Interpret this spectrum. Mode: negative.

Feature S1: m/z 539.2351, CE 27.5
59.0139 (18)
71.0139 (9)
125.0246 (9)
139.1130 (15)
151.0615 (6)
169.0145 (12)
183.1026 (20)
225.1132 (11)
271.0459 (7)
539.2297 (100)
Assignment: Candidate ion formulas, none certain: C23H39O14- (score 0.76, explains 92%); C27H41O7P2- (score 0.18, explains 96%). Top candidate: [M+HCOO]- of C22H38O12. If C23H39O14-: main product ions: 271.0459 C11H11O8-, 225.1132 C12H17O4-, 183.1026 C10H15O3-, 169.0145 C7H5O5-, 151.0615 C5H11O5-, 139.1130 C9H15O-, 125.0246 C6H5O3-, 71.0139 C3H3O2-, 59.0139 C2H3O2-.

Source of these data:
Source given for the study: Callistemon rigidus
Acquired on: Q Exactive
Study: Reference metabolome of Callistemon rigidus, several tissues, redundant spectra removed
